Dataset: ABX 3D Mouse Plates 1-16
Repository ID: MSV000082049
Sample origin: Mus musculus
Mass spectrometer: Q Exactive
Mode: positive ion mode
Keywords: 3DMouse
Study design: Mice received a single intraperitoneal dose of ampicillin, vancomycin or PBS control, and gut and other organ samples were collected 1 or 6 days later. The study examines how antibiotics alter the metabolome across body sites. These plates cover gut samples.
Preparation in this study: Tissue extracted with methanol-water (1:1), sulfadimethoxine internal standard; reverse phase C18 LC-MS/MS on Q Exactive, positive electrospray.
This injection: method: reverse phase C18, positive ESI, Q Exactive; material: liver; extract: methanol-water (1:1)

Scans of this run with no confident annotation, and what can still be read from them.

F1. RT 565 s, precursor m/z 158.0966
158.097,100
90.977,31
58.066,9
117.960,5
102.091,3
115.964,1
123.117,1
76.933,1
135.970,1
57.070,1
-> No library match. No confident formula.

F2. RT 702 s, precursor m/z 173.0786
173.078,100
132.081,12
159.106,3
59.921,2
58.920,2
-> Reads as inorganic or metal-containing ion. A better scan would help confirm this.

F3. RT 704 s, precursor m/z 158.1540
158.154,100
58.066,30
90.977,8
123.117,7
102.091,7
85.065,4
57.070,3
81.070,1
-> [M+H]+ of C9H19NO, probably 2,2,6,6-Tetramethyl-4-piperidinol, CC1(C)CC(O)CC(C)(C)N1.
Fragment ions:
- 57.070 = C4H9+ (loss of C5H11NO)
- 58.066 = C3H8N+ (loss of C6H12O)
- 85.065 = C5H9O+ (loss of C4H11N)
- 102.091 = C5H12NO+ (loss of C4H8)
- 123.117 = C9H15+ (loss of H2O + NH3)
- 158.154 = C9H20NO+ precursor
Possible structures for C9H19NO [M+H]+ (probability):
- 2,2,6,6-Tetramethyl-4-piperidinol, CC1(C)CC(O)CC(C)(C)N1 (76%)
- something else (24%)

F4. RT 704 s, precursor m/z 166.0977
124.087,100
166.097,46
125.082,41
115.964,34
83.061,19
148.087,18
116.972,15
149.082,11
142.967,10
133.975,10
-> Ion C8H12N3O+, likely [M+H]+ of C8H11N3O; structure open.
Fragment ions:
- 83.061 = C4H7N2+ (loss of C4H5NO)
- 124.087 = C6H10N3+ (loss of C2H2O)
- 148.087 = C8H10N3+ (loss of H2O)
- 166.097 = C8H12N3O+ precursor
Possible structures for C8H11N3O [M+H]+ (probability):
- 1-(4,6-dimethyl-1,3,5-triazin-2-yl)propan-2-one, CC(=O)Cc1nc(C)nc(C)n1 (9%)
- N-(4,6-dimethylpyrimidin-2-yl)acetamide, CC(=O)Nc1nc(C)cc(C)n1 (5%)
- something else (86%)

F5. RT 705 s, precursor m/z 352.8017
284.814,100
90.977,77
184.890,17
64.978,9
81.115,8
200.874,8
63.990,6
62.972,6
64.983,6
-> Reads as inorganic or metal-containing ion.

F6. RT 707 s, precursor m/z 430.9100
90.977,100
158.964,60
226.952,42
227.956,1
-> Reads as inorganic or metal-containing ion.

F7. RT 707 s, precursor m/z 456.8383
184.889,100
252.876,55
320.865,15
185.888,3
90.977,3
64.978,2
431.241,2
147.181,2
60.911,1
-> Reads as inorganic or metal-containing ion.

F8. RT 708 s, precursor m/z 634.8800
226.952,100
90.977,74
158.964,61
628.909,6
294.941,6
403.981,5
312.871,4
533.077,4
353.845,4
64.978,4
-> Reads as inorganic or metal-containing ion.

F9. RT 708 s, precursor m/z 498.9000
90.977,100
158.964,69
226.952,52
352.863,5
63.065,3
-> Likely salt cluster ion: C7H3O10F6Na6+.

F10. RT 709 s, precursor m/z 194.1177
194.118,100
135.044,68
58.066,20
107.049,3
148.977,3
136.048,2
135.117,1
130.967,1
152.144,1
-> Tentatively (4-carboxyphenyl)methyl-trimethylazanium, C[N+](C)(C)Cc1ccc(C(=O)O)cc1 (C11H16NO2, [M]+).
Fragment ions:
- 58.066 = C3H8N+ (loss of C8H8O2)
- 107.049 = C7H7O+ (loss of C4H9NO)
- 135.044 = C8H7O2+ (loss of C3H9N)
- 194.118 = C11H16NO2+ precursor
Possible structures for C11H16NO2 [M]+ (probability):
- (4-carboxyphenyl)methyl-trimethylazanium, C[N+](C)(C)Cc1ccc(C(=O)O)cc1 (58%)
- (3-carboxyphenyl)methyl-trimethylazanium, C[N+](C)(C)Cc1cccc(C(=O)O)c1 (6%)
- something else (36%)

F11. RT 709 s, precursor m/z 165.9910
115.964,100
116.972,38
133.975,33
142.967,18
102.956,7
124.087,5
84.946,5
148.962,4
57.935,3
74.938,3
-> Reads as inorganic or metal-containing ion.

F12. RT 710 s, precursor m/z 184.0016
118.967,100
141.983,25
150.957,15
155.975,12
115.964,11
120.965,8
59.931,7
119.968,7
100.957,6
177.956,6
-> Reads as inorganic or metal-containing ion.

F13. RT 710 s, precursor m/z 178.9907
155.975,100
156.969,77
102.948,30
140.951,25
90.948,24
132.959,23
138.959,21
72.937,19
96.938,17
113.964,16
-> Reads as inorganic or metal-containing ion.

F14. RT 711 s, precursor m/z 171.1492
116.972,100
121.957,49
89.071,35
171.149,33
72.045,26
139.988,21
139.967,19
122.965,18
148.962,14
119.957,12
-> Ion C9H19N2O+, likely [M+H]+ of C9H18N2O; structure open. Much of the strong signal is not assigned to this ion.

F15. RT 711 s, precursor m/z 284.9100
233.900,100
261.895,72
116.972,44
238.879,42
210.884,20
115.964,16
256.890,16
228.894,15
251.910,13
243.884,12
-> Reads as inorganic or metal-containing ion.
